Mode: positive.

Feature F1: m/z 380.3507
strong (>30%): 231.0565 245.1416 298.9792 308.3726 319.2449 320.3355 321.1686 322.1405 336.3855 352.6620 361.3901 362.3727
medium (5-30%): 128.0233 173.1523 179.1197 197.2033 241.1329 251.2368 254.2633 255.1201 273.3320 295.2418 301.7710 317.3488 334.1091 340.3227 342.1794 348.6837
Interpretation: Ion formula probably C22H47NNaO2+. This ion alone may not settle the call. Much of the strong signal is not assigned to this ion. tR 32.7 min.

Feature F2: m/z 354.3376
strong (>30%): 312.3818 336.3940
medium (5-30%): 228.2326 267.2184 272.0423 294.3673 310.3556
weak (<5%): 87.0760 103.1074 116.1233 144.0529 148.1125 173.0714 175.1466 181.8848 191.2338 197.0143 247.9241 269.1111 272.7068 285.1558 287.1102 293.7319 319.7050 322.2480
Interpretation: Ion formula probably C22H44NO2+. Much of the strong signal is not assigned to this ion. tR 32.8 min.

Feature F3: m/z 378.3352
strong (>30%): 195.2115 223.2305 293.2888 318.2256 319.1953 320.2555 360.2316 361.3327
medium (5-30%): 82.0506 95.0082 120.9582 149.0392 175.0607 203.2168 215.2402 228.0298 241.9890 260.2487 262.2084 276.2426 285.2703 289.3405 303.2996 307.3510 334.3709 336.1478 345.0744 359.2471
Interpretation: Ion formula probably C22H45NNaO2+. This ion alone may not settle the call. Much of the strong signal is not assigned to this ion. tR 32.8 min.

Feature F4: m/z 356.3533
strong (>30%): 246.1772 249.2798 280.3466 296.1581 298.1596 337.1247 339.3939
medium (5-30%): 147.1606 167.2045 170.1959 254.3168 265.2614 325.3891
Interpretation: The ion is C22H46NO2+. Much of the strong signal is not assigned to this ion. tR 32.9 min.

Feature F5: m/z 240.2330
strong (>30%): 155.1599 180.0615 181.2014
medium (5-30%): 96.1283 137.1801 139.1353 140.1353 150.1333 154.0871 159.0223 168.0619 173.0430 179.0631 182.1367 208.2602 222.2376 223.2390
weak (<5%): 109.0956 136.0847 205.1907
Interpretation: Ion formula probably C15H30NO+. A better scan would help confirm this. Much of the strong signal is not assigned to this ion. tR 33.0 min.

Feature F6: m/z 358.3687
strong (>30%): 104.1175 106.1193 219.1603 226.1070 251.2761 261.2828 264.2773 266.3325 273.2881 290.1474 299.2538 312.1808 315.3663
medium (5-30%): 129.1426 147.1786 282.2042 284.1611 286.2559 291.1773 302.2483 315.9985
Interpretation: Ion formula probably C22H48NO2+. tR 33.1 min.

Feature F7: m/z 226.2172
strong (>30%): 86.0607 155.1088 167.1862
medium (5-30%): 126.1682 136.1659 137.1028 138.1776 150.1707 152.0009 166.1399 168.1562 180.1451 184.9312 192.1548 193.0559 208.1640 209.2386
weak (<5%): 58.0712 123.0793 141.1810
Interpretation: Ion formula probably C14H28NO+. Much of the strong signal is not assigned to this ion. tR 33.1 min.

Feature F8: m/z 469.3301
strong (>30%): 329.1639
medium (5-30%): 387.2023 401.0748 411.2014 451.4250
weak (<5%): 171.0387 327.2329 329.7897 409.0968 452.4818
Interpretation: Ion formula probably C28H46NaO4+. A better scan would help confirm this. Much of the strong signal is not assigned to this ion. tR 33.1 min.

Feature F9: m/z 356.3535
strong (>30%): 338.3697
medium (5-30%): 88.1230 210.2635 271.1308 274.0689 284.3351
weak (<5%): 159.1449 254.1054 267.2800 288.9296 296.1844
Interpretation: Ion formula probably C22H46NO2+. Much of the strong signal is not assigned to this ion. tR 33.4 min.

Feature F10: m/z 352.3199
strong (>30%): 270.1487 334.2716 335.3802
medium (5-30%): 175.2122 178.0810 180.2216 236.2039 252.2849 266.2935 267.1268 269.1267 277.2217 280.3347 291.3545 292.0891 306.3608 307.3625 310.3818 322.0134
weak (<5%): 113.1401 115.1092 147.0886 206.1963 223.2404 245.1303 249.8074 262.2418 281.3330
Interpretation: Ion formula probably C20H43NNaO2+. This ion alone may not settle the call. Much of the strong signal is not assigned to this ion. tR 33.5 min.

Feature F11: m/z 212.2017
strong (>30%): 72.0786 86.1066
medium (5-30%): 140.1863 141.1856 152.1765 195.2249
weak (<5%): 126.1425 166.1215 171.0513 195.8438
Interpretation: Ion formula probably C13H26NO+. A better scan would help confirm this. Much of the strong signal is not assigned to this ion. tR 33.5 min.

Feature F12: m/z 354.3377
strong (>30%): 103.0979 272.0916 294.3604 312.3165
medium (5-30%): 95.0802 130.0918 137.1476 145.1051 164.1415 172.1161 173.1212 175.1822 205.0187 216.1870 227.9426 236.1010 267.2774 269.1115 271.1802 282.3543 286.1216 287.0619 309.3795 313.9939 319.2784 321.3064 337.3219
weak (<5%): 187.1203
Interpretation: Ion formula probably C22H44NO2+. Much of the strong signal is not assigned to this ion. tR 33.6 min.

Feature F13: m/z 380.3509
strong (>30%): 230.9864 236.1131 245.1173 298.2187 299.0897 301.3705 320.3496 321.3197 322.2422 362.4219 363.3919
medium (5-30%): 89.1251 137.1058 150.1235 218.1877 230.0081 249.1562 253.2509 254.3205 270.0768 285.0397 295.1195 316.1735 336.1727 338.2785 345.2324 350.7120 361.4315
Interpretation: The ion is C22H47NNaO2+. This ion alone may not settle the call. Much of the strong signal is not assigned to this ion. tR 33.7 min.

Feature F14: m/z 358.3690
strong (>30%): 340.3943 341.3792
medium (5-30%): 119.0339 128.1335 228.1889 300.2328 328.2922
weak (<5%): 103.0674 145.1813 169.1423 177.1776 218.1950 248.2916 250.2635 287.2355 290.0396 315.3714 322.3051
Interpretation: Ion formula probably C22H48NO2+. tR 33.7 min.

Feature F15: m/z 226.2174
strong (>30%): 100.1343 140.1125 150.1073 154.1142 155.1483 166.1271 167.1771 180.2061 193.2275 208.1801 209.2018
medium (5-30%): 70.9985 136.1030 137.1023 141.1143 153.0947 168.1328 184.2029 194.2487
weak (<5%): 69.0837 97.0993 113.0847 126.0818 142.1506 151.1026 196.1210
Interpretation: Ion formula probably C14H28NO+. A better scan would help confirm this. Much of the strong signal is not assigned to this ion. tR 33.7 min.

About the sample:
Sample origin: Homo sapiens
Mass spectrometer: LTQ Orbitrap Velos
Preparation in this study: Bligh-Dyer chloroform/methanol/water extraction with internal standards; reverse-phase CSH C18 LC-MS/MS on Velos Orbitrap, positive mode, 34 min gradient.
Treatment: viral protein S plasmid
Strain: HEK293T
Material: cells
Time: 48 h
Title: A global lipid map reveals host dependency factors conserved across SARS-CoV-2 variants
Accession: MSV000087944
